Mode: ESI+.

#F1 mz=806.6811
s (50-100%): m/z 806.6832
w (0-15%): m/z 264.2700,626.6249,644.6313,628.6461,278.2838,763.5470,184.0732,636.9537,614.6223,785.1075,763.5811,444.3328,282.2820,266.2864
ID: Likely formula C49H93NO8 ([M+H-H2O]+, ion C49H92NO7+). Estimated probability 0.89. RT = 491 s.
Peak assignments: 264.2700 C18H34N+ | 278.2838 C19H36N+ | 444.3328 C24H46NO6+ | 614.6223 C42H80NO+ | 626.6249 C43H80NO+ | 644.6313 C43H82NO2+ | 806.6832 C49H92NO7+ precursor

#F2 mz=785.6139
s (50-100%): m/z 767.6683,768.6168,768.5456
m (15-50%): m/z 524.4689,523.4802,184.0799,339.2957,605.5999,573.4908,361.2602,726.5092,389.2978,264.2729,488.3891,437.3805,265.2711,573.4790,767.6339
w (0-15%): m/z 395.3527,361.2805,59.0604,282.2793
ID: Best ion formula, uncertain: C44H86N2O7P+. This scan alone may not settle the call. Estimated probability 0.71. RT = 539 s.
Peak assignments: 59.0604 C2H7N2+ | 282.2793 C18H36NO+ | 488.3891 C27H55NO4P+ | 523.4802 C32H63N2O3+ | 524.4689 C32H62NO4+ | 573.4790 C32H66N2O4P+ | 573.4908 C37H65O4+ | 605.5999 C39H77N2O2+ | 768.6168 C44H85N2O6P+•

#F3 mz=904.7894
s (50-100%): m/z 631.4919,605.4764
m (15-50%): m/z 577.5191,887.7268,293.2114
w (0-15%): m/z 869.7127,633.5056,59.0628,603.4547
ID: Best ion formula, uncertain: C56H106NO7+. Estimated probability 0.57. RT = 540 s.
Peak assignments: 293.2114 C18H29O3+ | 577.5191 C37H69O4+ | 605.4764 C37H65O6+

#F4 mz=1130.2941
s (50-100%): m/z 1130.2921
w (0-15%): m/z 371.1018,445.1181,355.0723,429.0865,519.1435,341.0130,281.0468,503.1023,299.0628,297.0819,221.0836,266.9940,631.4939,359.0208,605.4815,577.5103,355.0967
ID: Reads as siloxane background ion. Estimated probability 0.95. RT = 540 s

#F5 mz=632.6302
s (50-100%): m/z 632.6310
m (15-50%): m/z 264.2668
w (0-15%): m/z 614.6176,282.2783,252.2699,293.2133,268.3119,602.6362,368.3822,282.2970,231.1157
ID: Ion formula C42H82NO2+; adduct and structure open. This ion alone may not settle the call. RT = 541 s

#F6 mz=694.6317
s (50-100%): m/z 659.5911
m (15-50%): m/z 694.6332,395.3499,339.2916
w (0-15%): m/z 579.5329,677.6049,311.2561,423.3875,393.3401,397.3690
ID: Ion formula C43H84NO5+; adduct and structure open. RT = 542 s

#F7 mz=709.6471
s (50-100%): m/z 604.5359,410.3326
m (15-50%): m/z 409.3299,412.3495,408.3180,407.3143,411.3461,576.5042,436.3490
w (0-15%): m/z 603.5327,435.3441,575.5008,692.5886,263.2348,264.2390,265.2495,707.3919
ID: Best ion formula, uncertain: C43H85N2O5+. This ion alone may not settle the call. RT = 542 s

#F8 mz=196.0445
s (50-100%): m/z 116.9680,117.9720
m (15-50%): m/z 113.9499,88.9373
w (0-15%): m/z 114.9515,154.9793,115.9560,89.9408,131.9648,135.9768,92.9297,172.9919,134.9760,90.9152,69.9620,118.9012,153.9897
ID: Reads as inorganic or metal-containing ion. Estimated probability 0.80. RT = 543 s

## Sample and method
Source: Mus musculus
Sample: material: Sciatic Nerve; genotype: db/m control; health: control; method: positive ion mode
Study: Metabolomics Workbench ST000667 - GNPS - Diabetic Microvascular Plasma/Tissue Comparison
